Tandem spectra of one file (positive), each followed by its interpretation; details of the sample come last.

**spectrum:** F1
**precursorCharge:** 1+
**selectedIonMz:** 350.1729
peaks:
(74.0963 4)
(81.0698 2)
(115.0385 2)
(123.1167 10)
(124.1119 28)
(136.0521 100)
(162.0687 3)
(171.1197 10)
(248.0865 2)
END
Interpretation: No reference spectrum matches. No confident formula. Low-mass fragments fit 124.1119 C8H14N+, 123.1167 C9H15+. Observed at 812 s.

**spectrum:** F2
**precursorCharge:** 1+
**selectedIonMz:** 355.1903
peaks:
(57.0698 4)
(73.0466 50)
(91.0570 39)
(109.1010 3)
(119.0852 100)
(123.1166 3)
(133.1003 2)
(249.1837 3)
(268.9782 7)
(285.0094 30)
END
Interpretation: Likely siloxane background ion. (p = 0.95). Observed at 812 s.

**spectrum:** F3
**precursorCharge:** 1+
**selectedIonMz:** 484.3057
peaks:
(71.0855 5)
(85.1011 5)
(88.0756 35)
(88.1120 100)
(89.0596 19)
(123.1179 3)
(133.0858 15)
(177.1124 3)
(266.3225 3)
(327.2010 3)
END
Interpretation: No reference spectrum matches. No confident formula. Low-mass fragments fit 133.0858 C6H13O3+, 89.0596 C4H9O2+, 88.1120 C5H14N+, 88.0756 C4H10NO+. Often a marker: 89.0596 (polyethylene glycol unit); isomers are possible. Observed at 813 s.

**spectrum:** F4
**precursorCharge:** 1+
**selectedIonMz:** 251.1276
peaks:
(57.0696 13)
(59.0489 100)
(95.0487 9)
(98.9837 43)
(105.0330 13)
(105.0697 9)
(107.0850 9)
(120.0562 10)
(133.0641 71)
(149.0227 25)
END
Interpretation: Assigned ions: 149.0227 C8H5O3+, 133.0641 C9H9O+, 107.0850 C8H11+, 105.0330 C7H5O+, 59.0489 C3H7O+, 57.0696 C4H9+. Likely formula C14H18O4 ([M+H]+, ion C14H19O4+). (p = 0.86). Observed at 813 s.
Ranked candidates for C14H18O4 [M+H]+: Dipropyl phthalate, CCCOC(=O)c1ccccc1C(=O)OCCC 26%; CC1COC(c2ccc(C3OCC(C)O3)cc2)O1 6%; ethyl 2-(4-acetylphenoxy)-2-methylpropanoate, CCOC(=O)C(C)(C)Oc1ccc(C(C)=O)cc1 3%; CC(C)(O)C(=O)c1ccc(C(=O)C(C)(C)O)cc1 3%; something else 62%

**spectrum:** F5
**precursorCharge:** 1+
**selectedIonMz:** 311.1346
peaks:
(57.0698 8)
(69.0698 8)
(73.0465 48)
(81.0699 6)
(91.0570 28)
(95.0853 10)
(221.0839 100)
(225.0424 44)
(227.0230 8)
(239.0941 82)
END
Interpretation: Likely siloxane background ion. (p = 0.95). Observed at 814 s.

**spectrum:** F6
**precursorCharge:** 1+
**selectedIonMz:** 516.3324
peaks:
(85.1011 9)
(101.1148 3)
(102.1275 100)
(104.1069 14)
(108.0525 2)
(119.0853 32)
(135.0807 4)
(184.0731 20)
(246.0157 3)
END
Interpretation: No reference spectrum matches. No confident formula. Low-mass fragments fit 119.0853 C9H11+, 104.1069 C5H14NO+, 102.1275 C6H16N+, 85.1011 C6H13+. Observed at 814 s.

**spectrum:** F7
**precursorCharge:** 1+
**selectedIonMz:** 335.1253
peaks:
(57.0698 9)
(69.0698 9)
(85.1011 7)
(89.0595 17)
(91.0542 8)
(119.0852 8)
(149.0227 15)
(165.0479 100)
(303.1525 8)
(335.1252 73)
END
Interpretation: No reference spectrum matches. No confident formula. Low-mass fragments fit 119.0852 C9H11+, 91.0542 C7H7+, 89.0595 C4H9O2+, 69.0698 C5H9+, 57.0698 C4H9+. Often a marker: 89.0595 (polyethylene glycol unit); isomers are possible. Observed at 815 s.

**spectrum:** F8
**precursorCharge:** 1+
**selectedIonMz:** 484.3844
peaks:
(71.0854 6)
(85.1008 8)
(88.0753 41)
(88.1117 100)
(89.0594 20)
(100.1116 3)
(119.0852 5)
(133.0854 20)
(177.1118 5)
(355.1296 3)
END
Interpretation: Best ion formula, uncertain: C24H54NO8+. Class: Organooxygen compounds. A better scan would help confirm this. (p = 0.89). Observed at 815 s.

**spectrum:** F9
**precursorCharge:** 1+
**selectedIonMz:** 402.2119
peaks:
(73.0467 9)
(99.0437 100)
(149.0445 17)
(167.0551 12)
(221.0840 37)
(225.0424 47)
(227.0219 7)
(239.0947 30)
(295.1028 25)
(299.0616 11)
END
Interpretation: Likely siloxane background ion. (p = 0.95). Observed at 819 s.

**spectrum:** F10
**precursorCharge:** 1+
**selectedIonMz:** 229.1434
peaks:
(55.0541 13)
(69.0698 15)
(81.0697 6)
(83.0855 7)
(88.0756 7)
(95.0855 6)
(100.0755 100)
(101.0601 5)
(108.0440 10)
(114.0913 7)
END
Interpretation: Best ion formula, uncertain: C12H21O4+. This ion alone may not settle the call. Some main peaks are unassigned, so the spectrum may be mixed. Observed at 820 s.

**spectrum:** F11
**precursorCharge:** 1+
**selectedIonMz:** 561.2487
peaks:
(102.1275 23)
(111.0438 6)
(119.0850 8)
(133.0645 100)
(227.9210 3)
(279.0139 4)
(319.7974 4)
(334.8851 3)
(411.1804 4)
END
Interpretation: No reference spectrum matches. No confident formula. Low-mass fragments fit 119.0850 C9H11+, 111.0438 C6H7O2+, 102.1275 C6H16N+. Observed at 820 s.

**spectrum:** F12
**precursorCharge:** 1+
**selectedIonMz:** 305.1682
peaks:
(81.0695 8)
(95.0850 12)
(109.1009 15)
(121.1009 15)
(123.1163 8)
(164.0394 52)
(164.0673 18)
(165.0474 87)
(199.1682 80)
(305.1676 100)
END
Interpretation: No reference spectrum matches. No confident formula. Low-mass fragments fit 123.1163 C9H15+, 121.1009 C9H13+, 109.1009 C8H13+, 95.0850 C7H11+, 81.0695 C6H9+. Observed at 823 s.

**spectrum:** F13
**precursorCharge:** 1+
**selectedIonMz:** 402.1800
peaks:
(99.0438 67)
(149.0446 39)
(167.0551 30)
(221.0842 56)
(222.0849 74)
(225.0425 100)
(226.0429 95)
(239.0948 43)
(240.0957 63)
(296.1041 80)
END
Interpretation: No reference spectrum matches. No confident formula. Low-mass fragments fit 99.0438 C5H7O2+. Observed at 823 s.

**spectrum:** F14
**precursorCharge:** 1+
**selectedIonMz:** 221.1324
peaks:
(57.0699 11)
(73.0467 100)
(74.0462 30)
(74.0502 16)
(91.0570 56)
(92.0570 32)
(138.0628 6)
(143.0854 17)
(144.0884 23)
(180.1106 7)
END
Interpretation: Best ion formula, uncertain: C17H17+. The call may need more than this one scan. Some main peaks are unassigned, so the spectrum may be mixed. Observed at 823 s.

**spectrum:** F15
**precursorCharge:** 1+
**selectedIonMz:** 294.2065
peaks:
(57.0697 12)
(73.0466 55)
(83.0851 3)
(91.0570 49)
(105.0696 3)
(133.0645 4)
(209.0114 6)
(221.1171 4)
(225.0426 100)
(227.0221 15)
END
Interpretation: Main product ions: 133.0645 C9H9O+, 57.0697 C4H9+. Best ion formula, uncertain: C17H28NO3+. Some main peaks are unassigned, so the spectrum may be mixed. Observed at 824 s.

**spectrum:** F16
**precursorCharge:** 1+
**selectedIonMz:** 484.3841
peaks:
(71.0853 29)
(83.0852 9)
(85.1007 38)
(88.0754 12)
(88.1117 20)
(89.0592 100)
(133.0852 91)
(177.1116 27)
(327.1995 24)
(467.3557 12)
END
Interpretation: Main product ions: 133.0852 C6H13O3+, 89.0592 C4H9O2+, 85.1007 C6H13+. Tentatively CCCCCCCCCCOCCOCCOCCOCCOCCOCCOCCO or a related isomer (C24H50O8, [M+NH4]+). Class: Organooxygen compounds. (p = 0.65). Observed at 827 s.
Ranked candidates for C24H50O8 [M+NH4]+: CCCCCCCCCCOCCOCCOCCOCCOCCOCCOCCO 65%; something else 35%

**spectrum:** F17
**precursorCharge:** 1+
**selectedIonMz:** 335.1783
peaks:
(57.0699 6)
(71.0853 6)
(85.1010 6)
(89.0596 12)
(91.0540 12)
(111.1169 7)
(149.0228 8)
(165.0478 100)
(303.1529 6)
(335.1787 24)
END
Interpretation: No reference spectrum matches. Formula candidates: C18H27N2O2S+, score 0.15. Low-mass fragments fit 111.1169 C8H15+, 91.0540 C7H7+, 89.0596 C4H9O2+, 85.1010 C6H13+, 57.0699 C4H9+. Observed at 827 s.

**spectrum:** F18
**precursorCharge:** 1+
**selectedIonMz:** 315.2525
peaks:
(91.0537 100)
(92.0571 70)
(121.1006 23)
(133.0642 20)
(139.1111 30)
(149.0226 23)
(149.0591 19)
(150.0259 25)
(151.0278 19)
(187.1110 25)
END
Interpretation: Best ion formula, uncertain: C18H35O4+. A better scan would help confirm this. (p = 0.64). Observed at 827 s.

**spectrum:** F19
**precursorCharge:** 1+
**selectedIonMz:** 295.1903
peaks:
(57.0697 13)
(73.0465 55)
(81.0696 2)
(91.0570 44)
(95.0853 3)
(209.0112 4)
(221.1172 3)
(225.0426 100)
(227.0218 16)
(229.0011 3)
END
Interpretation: Likely siloxane background ion. (p = 0.95). Observed at 829 s.

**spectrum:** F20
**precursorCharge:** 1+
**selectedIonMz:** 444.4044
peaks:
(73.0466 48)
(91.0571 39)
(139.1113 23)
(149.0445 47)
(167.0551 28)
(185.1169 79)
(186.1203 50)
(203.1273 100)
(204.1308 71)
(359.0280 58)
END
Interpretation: Fragment formulas: 203.1273 C10H19O4+, 185.1169 C10H17O3+, 139.1113 C9H15O+. Likely formula C26H50O4 ([M+NH4]+, ion C26H54NO4+). Some main peaks are unassigned, so the spectrum may be mixed. Observed at 831 s.

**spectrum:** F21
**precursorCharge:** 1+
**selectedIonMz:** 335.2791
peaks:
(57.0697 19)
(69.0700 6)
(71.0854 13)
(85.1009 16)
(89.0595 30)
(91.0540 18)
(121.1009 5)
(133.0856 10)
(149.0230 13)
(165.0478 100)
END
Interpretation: Likely formula C18H38O5 ([M+H]+, ion C18H39O5+). Observed at 834 s.

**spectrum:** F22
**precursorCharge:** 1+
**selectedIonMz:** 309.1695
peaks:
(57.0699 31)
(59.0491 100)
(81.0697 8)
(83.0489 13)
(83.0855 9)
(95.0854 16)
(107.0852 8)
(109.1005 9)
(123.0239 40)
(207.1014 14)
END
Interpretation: Fragment formulas: 207.1014 C12H15O3+, 95.0854 C7H11+, 59.0491 C3H7O+, 57.0699 C4H9+. Best ion formula, uncertain: C17H25O5+. (p = 0.76). Observed at 836 s.

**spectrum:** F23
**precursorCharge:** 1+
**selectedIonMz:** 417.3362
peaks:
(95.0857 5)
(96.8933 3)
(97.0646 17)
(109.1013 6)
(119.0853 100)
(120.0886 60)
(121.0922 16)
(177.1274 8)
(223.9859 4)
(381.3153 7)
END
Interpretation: Main product ions: 381.3153 C27H41O+, 177.1274 C12H17O+, 119.0853 C9H11+, 97.0646 C6H9O+. Likely formula C27H44O3 ([M+H]+, ion C27H45O3+). Class: Steroids and steroid derivatives. (p = 0.86). Observed at 836 s.
Ranked candidates for C27H44O3 [M+H]+: Secalciferol, C=C1CCC(O)CC1=CC=C1CCCC2(C)C1CCC2C(C)CCC(O)C(C)(C)O 30%; 7alpha,26-dihydroxycholest-4-en-3-one, CC(CO)CCCC(C)C1CCC2C3C(O)CC4=CC(=O)CCC4(C)C3CCC12C 19%; CC(CCCC(C)(O)CO)C1CCC2C3CCC4=CC(=O)CCC4(C)C3CCC12C 11%; 5alpha,8alpha-epidioxycholest-6-en-3beta-ol, CC(C)CCCC(C)C1CCC2C1(C)CCC1C23C=CC2(CC(O)CCC12C)OO3 8%; CC12CCC(=O)C=C1CC(CCCCCCCO)C1C2CCC2(C)C1CCC2(C)O 7%; something else 25%

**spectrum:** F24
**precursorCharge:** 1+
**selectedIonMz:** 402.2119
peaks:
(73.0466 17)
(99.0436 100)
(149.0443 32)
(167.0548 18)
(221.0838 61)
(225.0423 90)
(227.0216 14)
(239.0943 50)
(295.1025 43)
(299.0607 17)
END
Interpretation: Likely siloxane background ion. (p = 0.95). Observed at 838 s.

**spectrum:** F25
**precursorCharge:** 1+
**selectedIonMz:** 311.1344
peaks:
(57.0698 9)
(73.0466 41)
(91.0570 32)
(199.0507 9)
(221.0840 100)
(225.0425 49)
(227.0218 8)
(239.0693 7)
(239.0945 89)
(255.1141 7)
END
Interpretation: Likely siloxane background ion. (p = 0.95). Observed at 838 s.

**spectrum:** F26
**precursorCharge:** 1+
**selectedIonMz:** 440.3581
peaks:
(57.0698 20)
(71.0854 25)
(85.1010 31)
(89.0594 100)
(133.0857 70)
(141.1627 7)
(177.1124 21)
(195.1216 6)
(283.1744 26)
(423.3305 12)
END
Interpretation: Peaks explained: 283.1744 C12H27O7+, 177.1124 C8H17O4+, 133.0857 C6H13O3+, 89.0594 C4H9O2+, 85.1010 C6H13+, 71.0854 C5H11+. Tentatively CCCCCCCCCCOCCOCCOCCOCCOCCOCCO or a related isomer (C22H46O7, [M+NH4]+). Class: Organooxygen compounds. (p = 0.63). Observed at 839 s.
Ranked candidates for C22H46O7 [M+NH4]+: CCCCCCCCCCOCCOCCOCCOCCOCCOCCO 63%; CC(C)CCCCCCCOCCOCCOCCOCCOCCOCCO 6%; something else 31%

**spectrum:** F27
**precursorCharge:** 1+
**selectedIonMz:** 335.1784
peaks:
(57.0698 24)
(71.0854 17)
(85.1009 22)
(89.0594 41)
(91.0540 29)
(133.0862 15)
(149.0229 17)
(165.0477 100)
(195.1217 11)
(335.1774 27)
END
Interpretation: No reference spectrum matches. No confident formula. Low-mass fragments fit 91.0540 C7H7+, 89.0594 C4H9O2+, 85.1009 C6H13+, 71.0854 C5H11+, 57.0698 C4H9+. Often a marker: 91.0540 (benzyl or tropylium), 89.0594 (polyethylene glycol unit); isomers are possible. Observed at 839 s.

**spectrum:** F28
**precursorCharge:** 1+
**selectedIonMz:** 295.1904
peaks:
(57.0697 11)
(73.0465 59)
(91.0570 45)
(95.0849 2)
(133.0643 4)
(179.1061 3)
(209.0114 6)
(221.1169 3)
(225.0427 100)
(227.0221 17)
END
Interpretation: Likely siloxane background ion. (p = 0.95). Observed at 840 s.

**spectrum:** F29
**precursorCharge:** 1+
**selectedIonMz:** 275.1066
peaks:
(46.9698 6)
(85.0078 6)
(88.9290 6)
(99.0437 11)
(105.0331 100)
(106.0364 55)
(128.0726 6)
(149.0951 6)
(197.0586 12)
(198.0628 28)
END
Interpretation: Peaks explained: 197.0586 C13H9O2+, 105.0331 C7H5O+, 99.0437 C5H7O2+. Best ion formula, uncertain: C19H15O2+. (p = 0.63). Observed at 840 s.
Ranked candidates for C19H14O2 [M+H]+: O=C(C1=CC=CC1=C(O)c1ccccc1)c1ccccc1 12%; 4-Phenoxybenzophenone, O=C(c1ccccc1)c1ccc(Oc2ccccc2)cc1 6%; something else 82%

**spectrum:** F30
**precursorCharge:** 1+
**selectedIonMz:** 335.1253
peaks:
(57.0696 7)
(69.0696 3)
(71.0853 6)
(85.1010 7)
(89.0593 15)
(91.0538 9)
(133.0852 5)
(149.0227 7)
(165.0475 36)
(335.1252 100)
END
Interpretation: Likely formula C19H20O4 ([M+Na]+, ion C19H20NaO4+). This ion alone may not settle the call. (p = 0.77). Observed at 841 s.

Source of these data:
Organism: Homo sapiens
MS platform: Orbitrap Eclipse
Material: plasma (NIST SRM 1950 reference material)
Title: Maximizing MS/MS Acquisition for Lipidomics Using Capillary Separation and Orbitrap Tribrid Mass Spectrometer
Keywords: lipidomics, nanoLC, tribrid instrument
